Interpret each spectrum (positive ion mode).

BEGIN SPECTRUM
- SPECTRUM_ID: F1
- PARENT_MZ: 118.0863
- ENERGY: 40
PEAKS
(55.055,10) [C4H7+ (CH5NO2 lost)]  (72.081,100) [C4H10N+ (CH2O2 lost)]
END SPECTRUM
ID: Ion formula C5H12NO2+; adduct and structure open. Estimated probability 1.00. Observed at 187 s.

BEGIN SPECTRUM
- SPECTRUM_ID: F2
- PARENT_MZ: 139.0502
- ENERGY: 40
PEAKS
(93.045,9) [C5H5N2+ (CH2O2 lost)]  (94.929,5)  (95.060,16) [C5H7N2+ (CO2 lost)]  (121.040,87) [C6H5N2O+ (H2O lost)]  (139.050,100) [C6H7N2O2+ precursor]
END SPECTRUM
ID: Likely Urocanic acid, O=C(O)C=Cc1cnc[nH]1 (C6H6N2O2, [M+H]+). Estimated probability 0.81. Observed at 475 s.
Candidates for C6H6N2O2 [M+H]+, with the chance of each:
- Urocanic acid, O=C(O)C=Cc1cnc[nH]1 (0.81)
- none of these (0.19)

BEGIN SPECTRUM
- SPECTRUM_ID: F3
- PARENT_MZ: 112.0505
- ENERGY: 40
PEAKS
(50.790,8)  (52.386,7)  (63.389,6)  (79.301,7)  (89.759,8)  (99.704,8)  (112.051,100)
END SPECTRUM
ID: Ion formula C4H6N3O+; adduct and structure open. A better scan would help confirm this. Observed at 9 s.

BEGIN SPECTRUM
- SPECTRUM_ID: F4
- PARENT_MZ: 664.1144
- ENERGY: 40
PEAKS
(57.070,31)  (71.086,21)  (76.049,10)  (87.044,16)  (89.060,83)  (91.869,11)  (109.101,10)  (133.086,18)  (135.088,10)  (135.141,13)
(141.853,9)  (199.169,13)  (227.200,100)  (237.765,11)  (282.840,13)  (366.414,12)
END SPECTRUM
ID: Fragments with one fitting formula: 133.086 C6H13O3+, 109.101 C8H13+, 89.060 C4H9O2+, 87.044 C4H7O2+, 71.086 C5H11+, 57.070 C4H9+. Commonly read as 133.086 (polyethylene glycol unit), 89.060 (polyethylene glycol unit), though other structures fit. No confident formula. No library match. Observed at 185 s.

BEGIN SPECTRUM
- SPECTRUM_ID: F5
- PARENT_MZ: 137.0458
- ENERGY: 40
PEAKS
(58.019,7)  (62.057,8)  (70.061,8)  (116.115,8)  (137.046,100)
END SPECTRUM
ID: Tentative composition C5H5N4O+. The spectrum may be mixed. Observed at 383 s.

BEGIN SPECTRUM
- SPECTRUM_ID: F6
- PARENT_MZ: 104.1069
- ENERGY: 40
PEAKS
(56.079,2)  (58.065,38) [C3H8N+ (C2H6O lost)]  (60.081,14) [C3H10N+ (C2H4O lost)]  (69.033,6)  (86.060,9)  (87.044,26)  (104.107,100) [C5H14NO+ precursor]
END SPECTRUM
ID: [M]+ of C5H14NO; best candidate, uncertain: Choline, C[N+](C)(C)CCO. Estimated probability 0.60. The spectrum may be mixed. Observed at 561 s.
Candidates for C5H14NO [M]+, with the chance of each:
- Choline, C[N+](C)(C)CCO (0.60)
- none of these (0.40)

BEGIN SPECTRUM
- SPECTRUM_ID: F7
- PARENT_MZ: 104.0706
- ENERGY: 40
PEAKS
(56.050,7) [C3H6N+ (CH4O2 lost)]  (58.065,100) [C3H8N+ (CH2O2 lost)]  (60.081,83) [C3H10N+ (CO2 lost)]  (65.964,6)  (66.090,6)  (69.034,10) [C4H5O+ (H2O + NH3 lost)]  (86.060,19) [C4H8NO+ (H2O lost)]  (87.044,37) [C4H7O2+ (NH3 lost)]  (92.119,6)  (104.071,22) [C4H10NO2+ precursor]
END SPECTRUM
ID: Likely formula C4H9NO2 ([M+H]+, ion C4H10NO2+). Estimated probability 0.87. The spectrum may be mixed. Observed at 113 s.

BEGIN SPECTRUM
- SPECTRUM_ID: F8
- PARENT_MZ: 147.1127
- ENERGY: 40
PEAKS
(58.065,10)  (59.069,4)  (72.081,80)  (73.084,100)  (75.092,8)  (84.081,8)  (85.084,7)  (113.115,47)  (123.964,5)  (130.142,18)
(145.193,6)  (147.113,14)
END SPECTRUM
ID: Ion formula C6H15N2O2+; adduct and structure open. Much of the strong signal is not assigned to this ion. The spectrum may be mixed. Observed at 352 s.

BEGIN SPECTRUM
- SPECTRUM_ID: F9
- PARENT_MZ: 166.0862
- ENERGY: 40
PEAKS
(53.443,5)  (53.811,5)  (54.154,4)  (55.197,4)  (63.312,5)  (71.161,5)  (103.683,6)  (120.081,100) [C8H10N+ (CH2O2 lost)]  (124.087,6)  (156.543,6)
END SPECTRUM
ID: Likely formula C9H11NO2 ([M+H]+, ion C9H12NO2+). A better scan would help confirm this. Estimated probability 0.86. The spectrum may be mixed. Observed at 338 s.
Candidates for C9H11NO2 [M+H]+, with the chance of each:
- Phenylalanine, NC(Cc1ccccc1)C(=O)O (0.27)
- none of these (0.73)

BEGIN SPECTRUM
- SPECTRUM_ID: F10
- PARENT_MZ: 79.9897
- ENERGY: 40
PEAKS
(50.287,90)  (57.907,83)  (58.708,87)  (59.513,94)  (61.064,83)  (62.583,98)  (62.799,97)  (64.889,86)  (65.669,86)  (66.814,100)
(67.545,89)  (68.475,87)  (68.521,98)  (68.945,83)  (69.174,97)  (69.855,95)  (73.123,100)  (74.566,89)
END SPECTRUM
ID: Likely inorganic or metal-containing ion. Estimated probability 0.65. Observed at 391 s.

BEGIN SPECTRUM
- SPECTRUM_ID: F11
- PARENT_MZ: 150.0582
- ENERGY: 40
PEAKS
(56.050,100) [C3H6N+ (C2H6O2S lost)]  (61.011,29) [C2H5S+ (C3H7NO2 lost)]  (64.061,29)  (104.053,76) [C4H10NS+ (CH2O2 lost)]  (122.096,37)  (133.032,56) [C5H9O2S+ (NH3 lost)]
END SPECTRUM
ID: Likely Methionine, CSCCC(N)C(=O)O (C5H11NO2S, [M+H]+). Estimated probability 0.89. Observed at 319 s.
Candidates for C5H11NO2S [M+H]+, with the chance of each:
- Methionine, CSCCC(N)C(=O)O (0.89)
- none of these (0.11)

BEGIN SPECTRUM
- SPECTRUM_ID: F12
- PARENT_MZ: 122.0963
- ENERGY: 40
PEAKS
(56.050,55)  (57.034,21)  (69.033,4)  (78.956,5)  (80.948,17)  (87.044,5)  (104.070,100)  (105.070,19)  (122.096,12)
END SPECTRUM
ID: Ion formula C8H12N+; adduct and structure open. The spectrum may be mixed. Observed at 527 s.

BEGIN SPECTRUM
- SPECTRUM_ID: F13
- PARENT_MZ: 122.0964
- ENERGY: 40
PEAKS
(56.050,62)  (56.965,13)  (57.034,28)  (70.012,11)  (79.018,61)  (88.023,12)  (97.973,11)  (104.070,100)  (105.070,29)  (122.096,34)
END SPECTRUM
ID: Ion formula C8H12N+; adduct and structure open. Much of the strong signal is not assigned to this ion. The spectrum may be mixed. Observed at 280 s.

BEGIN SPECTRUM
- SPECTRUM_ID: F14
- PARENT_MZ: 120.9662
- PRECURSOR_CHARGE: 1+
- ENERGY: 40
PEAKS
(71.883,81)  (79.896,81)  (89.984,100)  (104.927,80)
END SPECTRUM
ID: Likely inorganic or metal-containing ion. Estimated probability 0.65. Observed at 375 s.

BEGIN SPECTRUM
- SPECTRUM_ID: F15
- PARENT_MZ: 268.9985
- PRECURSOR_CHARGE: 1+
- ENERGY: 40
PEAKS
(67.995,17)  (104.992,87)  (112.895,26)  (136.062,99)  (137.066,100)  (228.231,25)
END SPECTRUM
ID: Probably not a sample metabolite as such: salt cluster ion, C6H9O6Na4+. Estimated probability 0.93. Observed at 155 s.

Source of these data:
Organism: Homo sapiens
MS platform: Thermo Q Exactive Plus Orbitrap
This injection: material: peripheral blood myeloid cells; clinical group: glioblastoma; treatment: PBMC; chromatography: HILIC; Water''s Xbridge amide (100 x 3mm, 3.5 um)
Project: Title: Myeloid cell-derived creatine in the hypoxic niche promotes glioblastoma growth
